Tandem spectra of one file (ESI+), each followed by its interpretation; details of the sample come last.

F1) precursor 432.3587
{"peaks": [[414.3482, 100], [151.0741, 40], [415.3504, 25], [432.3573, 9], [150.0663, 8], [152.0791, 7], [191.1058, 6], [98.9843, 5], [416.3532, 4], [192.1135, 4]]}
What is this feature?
Tentative composition C26H46N3O2+. This scan alone may not settle the call. It comes off at 468 s.

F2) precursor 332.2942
{"peaks": [[332.2939, 100, "precursor"], [98.0598, 3, "C5H8NO+"], [91.0541, 2, "C7H7+"], [95.0855, 2, "C7H11+"], [152.1051, 1], [81.0702, 1, "C6H9+"], [124.0731, 1], [81.0353, 1], [150.0897, 1, "C9H12NO+"], [240.2675, 1, "C16H34N+ (loss of C6H4O)"], [83.0857, 1, "C6H11+"], [137.1334, 1], [330.3446, 1]]}
Annotation?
C22H38NO+; most likely C22H37NO as [M+H]+. No structure assigned. This scan alone may not settle the call. It comes off at 466 s.
Possible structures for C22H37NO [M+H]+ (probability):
21% CC(C)CCC1(CCNCc2ccccc2)CCOC(C(C)C)C1
6% N-Benzylpentadecanamide, CCCCCCCCCCCCCCC(=O)NCc1ccccc1
3% CCCNCC1CCC(CCC)CC1CCOCc1ccccc1
70% not listed

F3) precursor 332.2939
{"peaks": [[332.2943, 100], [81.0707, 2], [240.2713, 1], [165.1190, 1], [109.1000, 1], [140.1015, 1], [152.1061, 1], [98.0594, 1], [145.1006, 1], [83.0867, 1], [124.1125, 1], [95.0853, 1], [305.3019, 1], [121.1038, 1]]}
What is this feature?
Tentative composition C22H38NO+. It comes off at 465 s.

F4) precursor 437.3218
{"peaks": [[437.3225, 100, "precursor"], [98.9833, 45], [165.0925, 6], [227.2001, 6, "C14H27O2+"], [222.9453, 5], [199.1590, 5], [355.2455, 4], [98.0374, 4], [103.0752, 3, "C5H11O2+"], [116.9926, 3], [121.0655, 3], [270.0991, 3], [117.0654, 3], [191.1010, 3]]}
Which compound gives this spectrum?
Tentative composition C24H46NaO5+. Another ion of the same compound would help confirm this. It comes off at 465 s.

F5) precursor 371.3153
{"peaks": [[309.2757, 100, "C20H37O2+ (loss of C2H6O2)"], [310.2718, 25], [135.1183, 24], [369.3522, 24], [203.1787, 21, "C15H23+"], [137.1319, 17, "C10H17+"], [83.0859, 16, "C6H11+"], [108.0959, 14], [147.1116, 14], [369.1792, 14], [266.2587, 13], [111.0796, 13, "C7H11O+"], [89.0656, 11], [355.0714, 11]]}
What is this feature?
Tentative composition C22H43O4+. It comes off at 465 s.

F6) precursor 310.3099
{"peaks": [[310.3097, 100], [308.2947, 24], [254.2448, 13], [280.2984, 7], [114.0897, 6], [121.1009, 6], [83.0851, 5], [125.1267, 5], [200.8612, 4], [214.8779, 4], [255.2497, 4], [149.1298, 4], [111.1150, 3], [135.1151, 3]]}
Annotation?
Tentative composition C20H40NO+. It comes off at 467 s.

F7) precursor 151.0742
{"peaks": [[151.0732, 100, "precursor"], [123.0791, 13, "C8H11O+ (loss of CO)"], [124.0825, 4], [95.0486, 3, "C6H7O+ (loss of C3H4O)"], [108.0554, 3]]}
Best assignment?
Tentative composition C9H11O2+. This scan alone may not settle the call. It comes off at 468 s.

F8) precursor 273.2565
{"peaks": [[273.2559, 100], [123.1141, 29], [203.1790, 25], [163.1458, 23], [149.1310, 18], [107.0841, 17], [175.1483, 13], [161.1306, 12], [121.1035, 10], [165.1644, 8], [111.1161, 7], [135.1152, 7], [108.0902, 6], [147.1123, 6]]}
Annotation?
The ion is C20H33+. It comes off at 462 s.

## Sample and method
Sample origin: Homo sapiens
Instrument: maXis
Study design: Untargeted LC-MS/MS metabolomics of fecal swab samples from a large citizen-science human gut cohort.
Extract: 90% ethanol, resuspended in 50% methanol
Clinical group: unhealthy (not otherwise specified)
Material: feces
Data set: AmericanGut3K dataset
Tags: Fecal
